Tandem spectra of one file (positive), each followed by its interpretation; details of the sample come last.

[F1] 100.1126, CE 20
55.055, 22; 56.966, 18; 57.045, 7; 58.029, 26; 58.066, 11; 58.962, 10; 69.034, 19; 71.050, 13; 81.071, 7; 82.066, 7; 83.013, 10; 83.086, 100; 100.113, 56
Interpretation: Neutral losses: NH3 to 83.086. The spectrum may be mixed. RT 10.2 min.

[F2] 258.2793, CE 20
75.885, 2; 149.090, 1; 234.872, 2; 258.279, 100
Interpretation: Tentative composition C16H36NO+. RT 10.2 min.

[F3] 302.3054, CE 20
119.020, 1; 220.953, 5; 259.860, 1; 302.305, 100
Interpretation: Tentative composition C18H40NO2+. RT 10.2 min.

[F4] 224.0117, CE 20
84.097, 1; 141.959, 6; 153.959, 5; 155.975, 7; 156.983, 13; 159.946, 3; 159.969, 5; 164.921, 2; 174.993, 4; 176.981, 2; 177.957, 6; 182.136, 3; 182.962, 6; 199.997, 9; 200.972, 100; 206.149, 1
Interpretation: Likely inorganic or metal-containing ion. Confidence 0.80. The spectrum may be mixed. RT 10.3 min.

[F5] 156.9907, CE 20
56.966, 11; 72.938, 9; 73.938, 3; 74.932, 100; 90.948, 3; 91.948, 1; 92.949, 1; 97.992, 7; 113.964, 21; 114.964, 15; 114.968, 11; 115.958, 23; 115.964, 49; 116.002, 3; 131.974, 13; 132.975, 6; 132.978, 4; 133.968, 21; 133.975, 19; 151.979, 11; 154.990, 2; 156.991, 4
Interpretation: Likely inorganic or metal-containing ion. Confidence 0.80. The spectrum may be mixed. RT 10.3 min.

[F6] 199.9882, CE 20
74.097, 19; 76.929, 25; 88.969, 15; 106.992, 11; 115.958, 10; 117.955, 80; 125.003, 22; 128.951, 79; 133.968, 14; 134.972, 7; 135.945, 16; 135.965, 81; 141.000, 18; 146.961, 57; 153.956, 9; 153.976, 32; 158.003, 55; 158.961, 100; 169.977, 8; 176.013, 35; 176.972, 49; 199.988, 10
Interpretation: Likely inorganic or metal-containing ion. Confidence 0.65. The spectrum may be mixed. RT 10.3 min.

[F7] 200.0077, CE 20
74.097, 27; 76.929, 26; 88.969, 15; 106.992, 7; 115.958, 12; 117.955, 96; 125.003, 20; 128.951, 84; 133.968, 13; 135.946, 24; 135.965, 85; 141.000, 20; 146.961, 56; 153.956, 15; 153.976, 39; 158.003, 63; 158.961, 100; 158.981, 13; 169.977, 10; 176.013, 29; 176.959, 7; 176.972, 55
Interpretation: Likely inorganic or metal-containing ion. Confidence 0.80. The spectrum may be mixed. RT 10.3 min.

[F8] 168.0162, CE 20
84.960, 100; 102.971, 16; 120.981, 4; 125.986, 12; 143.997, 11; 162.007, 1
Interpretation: Likely inorganic or metal-containing ion. Confidence 0.80. The spectrum may be mixed. RT 10.4 min.

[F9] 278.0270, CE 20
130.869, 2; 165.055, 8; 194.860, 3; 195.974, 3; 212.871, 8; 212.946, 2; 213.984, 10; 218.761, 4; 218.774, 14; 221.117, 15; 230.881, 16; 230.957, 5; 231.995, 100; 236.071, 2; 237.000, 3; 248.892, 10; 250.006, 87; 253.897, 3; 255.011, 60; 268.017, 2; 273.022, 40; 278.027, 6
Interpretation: Likely metal adduct ion. Confidence 0.59. RT 10.4 min.

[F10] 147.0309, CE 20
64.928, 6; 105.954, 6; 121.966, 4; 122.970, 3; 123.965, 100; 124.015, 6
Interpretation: Likely inorganic or metal-containing ion. Confidence 0.80. The spectrum may be mixed. RT 10.4 min.

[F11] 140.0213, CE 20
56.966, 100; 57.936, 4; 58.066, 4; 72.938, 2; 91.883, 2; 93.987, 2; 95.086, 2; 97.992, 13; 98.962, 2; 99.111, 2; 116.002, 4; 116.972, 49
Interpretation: Likely inorganic or metal-containing ion. Confidence 0.80. RT 10.4 min.

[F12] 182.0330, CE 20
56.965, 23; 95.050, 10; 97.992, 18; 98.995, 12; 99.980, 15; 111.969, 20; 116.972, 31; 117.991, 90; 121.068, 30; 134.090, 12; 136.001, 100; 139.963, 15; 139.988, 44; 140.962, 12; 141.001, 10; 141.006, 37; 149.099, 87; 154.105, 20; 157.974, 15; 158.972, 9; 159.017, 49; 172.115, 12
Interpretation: Unknown. The spectrum may be mixed. RT 10.5 min.

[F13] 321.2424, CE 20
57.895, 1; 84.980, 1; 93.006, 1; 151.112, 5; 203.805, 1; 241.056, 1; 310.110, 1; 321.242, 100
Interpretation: C20H33O3+; most likely C20H32O3 as [M+H]+. No structure assigned. RT 10.5 min.

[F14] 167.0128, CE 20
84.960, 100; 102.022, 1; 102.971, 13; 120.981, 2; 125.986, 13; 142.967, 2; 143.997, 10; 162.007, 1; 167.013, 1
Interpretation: Likely inorganic or metal-containing ion. Confidence 0.80. RT 10.5 min.

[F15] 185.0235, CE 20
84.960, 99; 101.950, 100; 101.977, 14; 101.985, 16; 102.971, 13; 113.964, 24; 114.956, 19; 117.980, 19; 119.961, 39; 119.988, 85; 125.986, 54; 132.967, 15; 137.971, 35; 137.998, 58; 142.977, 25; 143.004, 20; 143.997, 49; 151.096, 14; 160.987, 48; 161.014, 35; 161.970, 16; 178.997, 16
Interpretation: Likely inorganic or metal-containing ion. Confidence 0.80. RT 10.6 min.

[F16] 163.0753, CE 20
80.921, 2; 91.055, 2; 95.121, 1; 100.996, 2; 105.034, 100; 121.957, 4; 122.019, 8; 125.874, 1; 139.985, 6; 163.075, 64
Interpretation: Tentative composition C10H11O2+. Confidence 0.87. RT 10.6 min.
Annotated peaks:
  105.034 C7H5O+ (loss of C3H6O)
  163.075 C10H11O2+ precursor
Chance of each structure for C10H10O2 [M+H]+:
  1-hexa-1,3,5-triynoxybutan-2-ol, C#CC#CC#COCC(O)CC 20%
  Allyl benzoate, C=CCOC(=O)c1ccccc1 17%
  1-(7-methoxycyclohepta-1,3,4,6-tetraen-1-yl)ethanone, COC1=CC=C=CC=C1C(C)=O 15%
  other 48%

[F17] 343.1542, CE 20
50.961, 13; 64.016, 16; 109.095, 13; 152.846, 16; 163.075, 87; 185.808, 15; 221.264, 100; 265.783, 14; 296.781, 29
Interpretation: Tentative composition C20H23O5+. Some main peaks are unassigned, so the spectrum may be mixed. RT 10.7 min.

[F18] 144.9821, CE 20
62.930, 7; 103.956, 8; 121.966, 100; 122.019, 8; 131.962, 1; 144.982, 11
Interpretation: Likely inorganic or metal-containing ion. Confidence 0.80. RT 10.7 min.

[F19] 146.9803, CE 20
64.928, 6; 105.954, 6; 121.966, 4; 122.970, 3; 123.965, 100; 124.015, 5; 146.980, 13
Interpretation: Likely inorganic or metal-containing ion. Confidence 0.80. RT 10.7 min.

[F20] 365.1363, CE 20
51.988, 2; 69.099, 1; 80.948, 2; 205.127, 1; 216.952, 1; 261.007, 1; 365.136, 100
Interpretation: Composition C20H22NaO5+; not identified further. Another ion of the same compound would help confirm this. RT 10.7 min.

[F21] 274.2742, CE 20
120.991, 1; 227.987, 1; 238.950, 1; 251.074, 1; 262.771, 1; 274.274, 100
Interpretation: Tentative composition C16H36NO2+. RT 10.9 min.

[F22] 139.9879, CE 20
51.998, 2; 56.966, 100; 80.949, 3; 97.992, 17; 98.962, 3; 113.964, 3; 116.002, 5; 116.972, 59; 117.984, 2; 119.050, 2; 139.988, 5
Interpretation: Likely inorganic or metal-containing ion. Confidence 0.80. The spectrum may be mixed. RT 10.9 min.

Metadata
Instrument: Thermo Q Exactive HF hybrid Orbitrap
Study design: Particulate metabolites were measured in surface seawater near the Hawaiian coast during a volcanic eruption. Stations differ in impact from lava-driven upwelling, with one station inside a phytoplankton bloom and another oligotrophic. The study asks how community metabolism differs between them.
Run type: pooled QC
Sample metadata: material: Phytoplankton
Dataset: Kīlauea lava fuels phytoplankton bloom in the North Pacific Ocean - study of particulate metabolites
